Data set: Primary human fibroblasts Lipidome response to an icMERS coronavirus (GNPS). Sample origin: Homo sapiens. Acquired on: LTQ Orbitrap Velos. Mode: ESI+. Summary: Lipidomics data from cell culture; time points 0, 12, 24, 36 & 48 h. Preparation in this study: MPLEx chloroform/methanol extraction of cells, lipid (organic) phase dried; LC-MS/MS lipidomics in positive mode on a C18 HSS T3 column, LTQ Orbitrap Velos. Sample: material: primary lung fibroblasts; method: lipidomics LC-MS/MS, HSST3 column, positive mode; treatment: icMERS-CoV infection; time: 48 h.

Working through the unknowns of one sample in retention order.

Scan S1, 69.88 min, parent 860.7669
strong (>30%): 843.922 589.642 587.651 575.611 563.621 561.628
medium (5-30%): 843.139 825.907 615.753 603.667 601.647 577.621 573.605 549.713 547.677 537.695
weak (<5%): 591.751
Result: Composition C54H102NO6+; not identified further. This scan alone may not settle the call.

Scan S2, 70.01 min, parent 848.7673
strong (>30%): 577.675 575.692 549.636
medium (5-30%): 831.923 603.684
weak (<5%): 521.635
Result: Ion formula probably C53H102NO6+.

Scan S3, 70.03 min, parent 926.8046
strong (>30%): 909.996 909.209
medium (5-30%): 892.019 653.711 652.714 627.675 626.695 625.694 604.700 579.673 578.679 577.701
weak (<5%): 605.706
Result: Ion formula probably C59H106NO6+. What was isolated is the M+2 isotope of that ion.

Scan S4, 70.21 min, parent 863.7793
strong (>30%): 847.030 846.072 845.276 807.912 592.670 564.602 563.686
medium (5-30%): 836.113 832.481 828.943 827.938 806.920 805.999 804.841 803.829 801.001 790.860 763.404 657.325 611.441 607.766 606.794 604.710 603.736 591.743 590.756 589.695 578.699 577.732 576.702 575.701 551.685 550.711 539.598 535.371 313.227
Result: Ion formula probably C53H103N2O6+. Another ion of the same compound would help confirm this.

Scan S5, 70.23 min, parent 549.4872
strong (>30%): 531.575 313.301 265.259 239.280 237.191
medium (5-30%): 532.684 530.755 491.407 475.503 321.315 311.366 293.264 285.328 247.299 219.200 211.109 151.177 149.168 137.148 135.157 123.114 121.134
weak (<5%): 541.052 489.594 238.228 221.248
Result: Composition C35H65O4+; not identified further. This scan alone may not settle the call.

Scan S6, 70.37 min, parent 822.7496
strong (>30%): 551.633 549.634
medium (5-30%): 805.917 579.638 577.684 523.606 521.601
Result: Composition C51H100NO6+; not identified further. This scan alone may not settle the call.

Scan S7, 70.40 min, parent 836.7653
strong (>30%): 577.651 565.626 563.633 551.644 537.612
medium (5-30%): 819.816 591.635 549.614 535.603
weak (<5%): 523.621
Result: Composition C52H102NO6+; not identified further. Class: Glycerolipids. This scan alone may not settle the call. (p = 0.98).
Peak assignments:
- 565.626 C39H81O+

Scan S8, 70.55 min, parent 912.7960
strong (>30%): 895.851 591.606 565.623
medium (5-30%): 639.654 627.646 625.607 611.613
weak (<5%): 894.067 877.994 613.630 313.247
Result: Ion formula probably C58H106NO6+. (p = 0.69).
Peak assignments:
- 627.646 C44H83O+
- 625.607 C40H81O4+
- 613.630 C43H81O+
- 611.613 C43H79O+
- 591.606 C40H79O2+
- 565.623 C39H81O+

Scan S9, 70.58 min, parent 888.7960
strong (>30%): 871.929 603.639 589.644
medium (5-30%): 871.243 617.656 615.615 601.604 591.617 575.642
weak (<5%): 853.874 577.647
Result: Ion formula probably C56H106NO6+. This scan alone may not settle the call.

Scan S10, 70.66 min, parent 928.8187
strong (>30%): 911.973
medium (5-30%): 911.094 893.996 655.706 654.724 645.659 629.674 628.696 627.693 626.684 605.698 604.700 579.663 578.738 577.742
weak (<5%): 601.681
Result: Ion formula probably C59H108NO6+. What was isolated is the M+2 isotope of that ion.

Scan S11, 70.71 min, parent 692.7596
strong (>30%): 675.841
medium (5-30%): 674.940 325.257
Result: Reads as inorganic or metal-containing ion. This scan alone may not settle the call. (p = 0.77)

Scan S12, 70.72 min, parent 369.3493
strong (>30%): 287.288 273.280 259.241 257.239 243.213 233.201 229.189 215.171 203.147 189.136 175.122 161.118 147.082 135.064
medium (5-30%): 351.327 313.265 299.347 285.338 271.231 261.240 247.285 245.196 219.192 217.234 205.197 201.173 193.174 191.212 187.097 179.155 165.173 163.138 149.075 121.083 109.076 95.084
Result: Ion formula probably C27H45+. This scan alone may not settle the call. Some main peaks are unassigned, so the spectrum may be mixed.

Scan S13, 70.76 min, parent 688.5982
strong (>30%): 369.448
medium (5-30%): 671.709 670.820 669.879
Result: Ion formula probably C47H78NO2+. This scan alone may not settle the call. Some main peaks are unassigned, so the spectrum may be mixed.

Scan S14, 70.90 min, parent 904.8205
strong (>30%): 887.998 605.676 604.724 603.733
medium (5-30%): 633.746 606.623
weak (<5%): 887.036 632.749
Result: Ion formula probably C57H108NO6+. What was isolated is the M+2 isotope of that ion.

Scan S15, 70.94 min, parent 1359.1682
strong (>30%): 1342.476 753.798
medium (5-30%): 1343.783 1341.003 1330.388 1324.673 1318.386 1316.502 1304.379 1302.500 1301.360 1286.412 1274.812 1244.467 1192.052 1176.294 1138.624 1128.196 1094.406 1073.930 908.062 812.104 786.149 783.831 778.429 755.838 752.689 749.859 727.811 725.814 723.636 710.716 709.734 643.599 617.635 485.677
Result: Ion formula probably C94H152NO4+. Another ion of the same compound would help confirm this. Some main peaks are unassigned, so the spectrum may be mixed.
